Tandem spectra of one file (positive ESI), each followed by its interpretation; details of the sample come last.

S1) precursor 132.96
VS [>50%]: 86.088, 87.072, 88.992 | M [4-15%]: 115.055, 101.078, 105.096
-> Reads as inorganic or metal-containing ion. This scan alone may not settle the call. Eluted at 3.8 min.

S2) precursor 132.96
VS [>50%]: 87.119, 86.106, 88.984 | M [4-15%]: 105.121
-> Reads as inorganic or metal-containing ion. This scan alone may not settle the call. Eluted at 3.7 min.

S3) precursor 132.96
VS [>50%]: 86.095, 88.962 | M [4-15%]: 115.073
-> Reads as inorganic or metal-containing ion. This scan alone may not settle the call. Eluted at 3.8 min.

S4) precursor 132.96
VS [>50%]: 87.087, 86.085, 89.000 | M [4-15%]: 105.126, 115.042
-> Reads as inorganic or metal-containing ion. This scan alone may not settle the call. Eluted at 3.8 min.

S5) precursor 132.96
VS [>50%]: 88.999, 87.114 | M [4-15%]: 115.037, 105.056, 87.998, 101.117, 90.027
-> Reads as inorganic or metal-containing ion. This scan alone may not settle the call. Eluted at 3.5 min.

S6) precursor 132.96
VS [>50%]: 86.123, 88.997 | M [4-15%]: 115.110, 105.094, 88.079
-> Reads as inorganic or metal-containing ion. This scan alone may not settle the call. Eluted at 3.6 min.

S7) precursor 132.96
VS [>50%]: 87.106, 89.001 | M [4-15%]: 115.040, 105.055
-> Reads as inorganic or metal-containing ion. This scan alone may not settle the call. Eluted at 3.8 min.

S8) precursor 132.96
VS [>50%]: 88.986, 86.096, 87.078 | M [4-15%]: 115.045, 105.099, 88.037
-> Reads as inorganic or metal-containing ion. This scan alone may not settle the call. Eluted at 3.5 min.

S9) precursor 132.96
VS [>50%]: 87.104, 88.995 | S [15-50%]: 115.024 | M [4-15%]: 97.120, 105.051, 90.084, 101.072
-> Reads as inorganic or metal-containing ion. This scan alone may not settle the call. Eluted at 3.5 min.

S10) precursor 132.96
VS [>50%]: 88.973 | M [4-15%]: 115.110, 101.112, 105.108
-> Reads as inorganic or metal-containing ion. This scan alone may not settle the call. Eluted at 3.8 min.

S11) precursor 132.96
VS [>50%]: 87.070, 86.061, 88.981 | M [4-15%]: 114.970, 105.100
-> Reads as inorganic or metal-containing ion. This scan alone may not settle the call. Eluted at 3.8 min.

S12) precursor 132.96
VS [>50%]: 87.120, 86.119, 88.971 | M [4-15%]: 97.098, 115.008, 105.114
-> Reads as inorganic or metal-containing ion. This scan alone may not settle the call. Eluted at 3.8 min.

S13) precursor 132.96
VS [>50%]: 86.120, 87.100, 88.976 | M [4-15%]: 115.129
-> Reads as inorganic or metal-containing ion. This scan alone may not settle the call. Eluted at 3.7 min.

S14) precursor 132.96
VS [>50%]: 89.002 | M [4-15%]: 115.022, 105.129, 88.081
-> Reads as inorganic or metal-containing ion. This scan alone may not settle the call. Eluted at 3.7 min.

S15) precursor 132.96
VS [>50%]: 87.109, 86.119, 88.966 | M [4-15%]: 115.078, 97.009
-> Reads as inorganic or metal-containing ion. This scan alone may not settle the call. Eluted at 3.6 min.

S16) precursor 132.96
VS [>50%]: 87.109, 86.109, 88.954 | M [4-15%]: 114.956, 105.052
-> Reads as inorganic or metal-containing ion. This scan alone may not settle the call. Eluted at 3.7 min.

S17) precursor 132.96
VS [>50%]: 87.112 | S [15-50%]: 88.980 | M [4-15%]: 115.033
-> Reads as inorganic or metal-containing ion. This scan alone may not settle the call. Eluted at 3.9 min.

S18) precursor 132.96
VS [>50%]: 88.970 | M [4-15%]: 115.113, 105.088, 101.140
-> Reads as inorganic or metal-containing ion. This scan alone may not settle the call. Eluted at 3.6 min.

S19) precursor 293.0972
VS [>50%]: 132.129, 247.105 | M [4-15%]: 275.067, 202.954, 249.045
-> Reads as metal adduct ion. This scan alone may not settle the call. Eluted at 3.5 min.

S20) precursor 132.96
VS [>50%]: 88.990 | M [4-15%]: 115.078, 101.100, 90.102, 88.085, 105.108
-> Reads as inorganic or metal-containing ion. This scan alone may not settle the call. Eluted at 3.7 min.

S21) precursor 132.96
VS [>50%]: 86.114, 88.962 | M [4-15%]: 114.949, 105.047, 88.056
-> Reads as inorganic or metal-containing ion. This scan alone may not settle the call. Eluted at 3.5 min.

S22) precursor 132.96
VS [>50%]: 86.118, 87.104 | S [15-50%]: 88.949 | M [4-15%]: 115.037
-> Reads as inorganic or metal-containing ion. This scan alone may not settle the call. Eluted at 3.6 min.

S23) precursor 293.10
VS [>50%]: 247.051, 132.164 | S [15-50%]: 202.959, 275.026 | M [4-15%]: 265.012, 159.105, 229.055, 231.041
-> Reads as metal adduct ion. This scan alone may not settle the call. Eluted at 3.8 min.

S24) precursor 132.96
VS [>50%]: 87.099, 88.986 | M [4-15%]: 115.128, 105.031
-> Reads as inorganic or metal-containing ion. This scan alone may not settle the call. Eluted at 3.6 min.

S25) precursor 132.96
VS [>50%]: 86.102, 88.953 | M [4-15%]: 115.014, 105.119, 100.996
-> Reads as inorganic or metal-containing ion. This scan alone may not settle the call. Eluted at 3.7 min.

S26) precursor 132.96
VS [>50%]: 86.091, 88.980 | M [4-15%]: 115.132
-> Reads as inorganic or metal-containing ion. This scan alone may not settle the call. Eluted at 3.6 min.

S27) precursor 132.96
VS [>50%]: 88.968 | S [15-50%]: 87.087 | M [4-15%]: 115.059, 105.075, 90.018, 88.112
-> Reads as inorganic or metal-containing ion. This scan alone may not settle the call. Eluted at 3.4 min.

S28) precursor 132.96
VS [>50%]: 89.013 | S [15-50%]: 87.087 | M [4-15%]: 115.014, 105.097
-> Reads as inorganic or metal-containing ion. This scan alone may not settle the call. Eluted at 3.5 min.

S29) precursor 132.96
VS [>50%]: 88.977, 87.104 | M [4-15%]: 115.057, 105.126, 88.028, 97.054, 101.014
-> Reads as inorganic or metal-containing ion. This scan alone may not settle the call. Eluted at 3.5 min.

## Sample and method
MS platform: LTQ Orbitrap Velos (Thermo Scientific)
Preparation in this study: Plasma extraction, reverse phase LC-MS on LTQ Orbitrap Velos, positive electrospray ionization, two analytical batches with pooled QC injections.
Run type: pooled QC
Study: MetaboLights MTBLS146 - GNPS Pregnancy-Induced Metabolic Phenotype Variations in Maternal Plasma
Keywords: Homo sapiens
